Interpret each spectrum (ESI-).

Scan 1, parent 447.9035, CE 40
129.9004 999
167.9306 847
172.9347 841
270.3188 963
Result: Likely inorganic or metal-containing ion. Retention time: 58 s.

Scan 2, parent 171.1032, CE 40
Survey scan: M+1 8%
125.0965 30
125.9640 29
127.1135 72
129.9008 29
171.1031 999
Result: Ion formula C9H15O3-; adduct and structure open. Retention time: 64 s.

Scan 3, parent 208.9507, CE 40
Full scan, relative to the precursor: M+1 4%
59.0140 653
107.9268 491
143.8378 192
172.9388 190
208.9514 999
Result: Likely inorganic or metal-containing ion. Retention time: 64 s.

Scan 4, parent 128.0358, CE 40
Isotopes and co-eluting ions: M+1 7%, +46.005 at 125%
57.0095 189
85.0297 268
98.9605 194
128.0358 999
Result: Ion formula C5H6NO3-; adduct and structure open. Retention time: 66 s.

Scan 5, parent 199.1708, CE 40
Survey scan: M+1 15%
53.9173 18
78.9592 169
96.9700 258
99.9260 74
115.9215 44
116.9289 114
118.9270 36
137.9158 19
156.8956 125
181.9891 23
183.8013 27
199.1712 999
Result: Ion formula C12H23O2-; adduct and structure open. Retention time: 67 s.

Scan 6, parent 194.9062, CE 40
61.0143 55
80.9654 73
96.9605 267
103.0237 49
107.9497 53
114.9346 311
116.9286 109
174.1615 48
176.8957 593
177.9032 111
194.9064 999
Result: Likely inorganic or metal-containing ion. The spectrum may be mixed. Retention time: 67 s.

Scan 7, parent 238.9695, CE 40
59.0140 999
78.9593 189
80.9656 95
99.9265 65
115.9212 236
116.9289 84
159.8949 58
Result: Candidate ion formulas, none certain: C9H4ClN2O2S- (48% of fragment height). Retention time: 68 s.

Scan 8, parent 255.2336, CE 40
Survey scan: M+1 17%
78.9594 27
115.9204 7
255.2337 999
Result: Tentative composition C16H31O2-. A better scan would help confirm this. Retention time: 68 s.

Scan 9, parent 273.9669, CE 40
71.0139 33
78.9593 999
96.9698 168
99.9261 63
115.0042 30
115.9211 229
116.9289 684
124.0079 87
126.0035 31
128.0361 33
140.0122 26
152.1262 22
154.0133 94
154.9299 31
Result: Likely inorganic or metal-containing ion. The spectrum may be mixed. Retention time: 72 s.

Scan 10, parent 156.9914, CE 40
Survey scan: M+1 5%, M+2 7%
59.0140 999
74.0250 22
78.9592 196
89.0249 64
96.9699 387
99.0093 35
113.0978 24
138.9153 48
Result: Neutral losses: C2H4O2 to 96.9699, H3PO4 to 59.0140. Retention time: 74 s.

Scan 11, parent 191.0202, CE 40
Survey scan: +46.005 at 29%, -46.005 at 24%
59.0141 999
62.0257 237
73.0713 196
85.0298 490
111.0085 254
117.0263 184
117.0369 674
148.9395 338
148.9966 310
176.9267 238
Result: Ion formula C6H7O7-; adduct and structure open. Some main peaks are unassigned, so the spectrum may be mixed. Retention time: 79 s.

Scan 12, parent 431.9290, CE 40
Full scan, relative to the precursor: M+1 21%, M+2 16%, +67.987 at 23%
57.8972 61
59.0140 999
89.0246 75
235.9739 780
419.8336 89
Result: Not annotated. Retention time: 82 s.

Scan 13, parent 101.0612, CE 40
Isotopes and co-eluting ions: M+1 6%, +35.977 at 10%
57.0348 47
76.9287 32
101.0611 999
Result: C5H9O2-; most likely C5H10O2 as [M-H]-. No structure assigned. A better scan would help confirm this. Retention time: 85 s.
Peak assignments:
  57.0348 = C3H5O- (C2H4O lost)
  101.0611 = C5H9O2- precursor
Candidates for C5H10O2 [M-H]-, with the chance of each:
  isovalerate, CC(C)CC(=O)O (0.29)
  2-methylbutanoate, CCC(C)C(=O)O (0.09)
  2-(hydroxymethyl)-2-methylcyclopropan-1-ol, CC1(CO)CC1O (0.03)
  none of these (0.59)

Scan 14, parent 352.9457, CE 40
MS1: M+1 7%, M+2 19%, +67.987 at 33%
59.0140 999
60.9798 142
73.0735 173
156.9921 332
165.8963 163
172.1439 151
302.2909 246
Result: Likely salt cluster ion: C6H12O10PK2-. A better scan would help confirm this. Retention time: 86 s.

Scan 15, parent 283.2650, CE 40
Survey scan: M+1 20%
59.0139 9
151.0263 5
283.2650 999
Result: C18H35O2-; most likely C18H36O2 as [M-H]-. No structure assigned. A better scan would help confirm this. Retention time: 88 s.
Peak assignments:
  59.0139 = C2H3O2-
  283.2650 = C18H35O2- precursor

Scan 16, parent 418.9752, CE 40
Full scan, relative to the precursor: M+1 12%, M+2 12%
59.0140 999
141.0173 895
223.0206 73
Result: Likely salt cluster ion: C10H15O10Na2K2-. Retention time: 88 s.

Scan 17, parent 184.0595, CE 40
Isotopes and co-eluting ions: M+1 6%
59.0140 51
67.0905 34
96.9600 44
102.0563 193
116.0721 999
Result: Tentative composition C6H11NNaO4-. This ion alone may not settle the call. Retention time: 88 s.
Peak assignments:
  59.0140 = C2H3O2- (C4H8NNaO2 lost)
  102.0563 = C4H8NO2- (C2H3NaO2 lost)
  116.0721 = C5H10NO2- (CHNaO2 lost)

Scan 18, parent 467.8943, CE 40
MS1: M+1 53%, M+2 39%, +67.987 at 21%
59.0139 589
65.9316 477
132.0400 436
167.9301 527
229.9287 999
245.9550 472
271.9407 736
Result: Likely inorganic or metal-containing ion. Retention time: 89 s.

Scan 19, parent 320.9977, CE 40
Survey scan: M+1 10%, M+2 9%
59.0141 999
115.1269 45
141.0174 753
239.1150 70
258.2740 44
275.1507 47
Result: Likely salt cluster ion: C6H12O10PNa2-. Retention time: 89 s.

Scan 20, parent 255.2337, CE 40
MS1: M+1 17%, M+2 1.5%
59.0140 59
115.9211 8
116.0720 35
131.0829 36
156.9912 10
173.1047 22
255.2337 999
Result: C16H31O2-; most likely C16H32O2 as [M-H]-. No structure assigned. Retention time: 89 s.

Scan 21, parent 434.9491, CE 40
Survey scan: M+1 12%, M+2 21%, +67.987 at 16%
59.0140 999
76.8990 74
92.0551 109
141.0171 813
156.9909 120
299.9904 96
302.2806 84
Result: Likely salt cluster ion: C8H15O12PNaK2-. Retention time: 89 s.

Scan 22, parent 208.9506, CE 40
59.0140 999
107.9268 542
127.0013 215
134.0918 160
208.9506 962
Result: Likely inorganic or metal-containing ion. A better scan would help confirm this. Retention time: 90 s.

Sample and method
MS platform: Thermo Q Exactive HF hybrid Orbitrap
Study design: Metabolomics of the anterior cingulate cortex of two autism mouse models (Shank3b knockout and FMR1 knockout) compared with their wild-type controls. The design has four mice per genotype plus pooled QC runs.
Run type: pooled QC
Sample: material: Brain cortex; chromatography: Reversed phase; Thermo Hypersil GOLD aQ (100 x 2.1mm,1.9um)
Data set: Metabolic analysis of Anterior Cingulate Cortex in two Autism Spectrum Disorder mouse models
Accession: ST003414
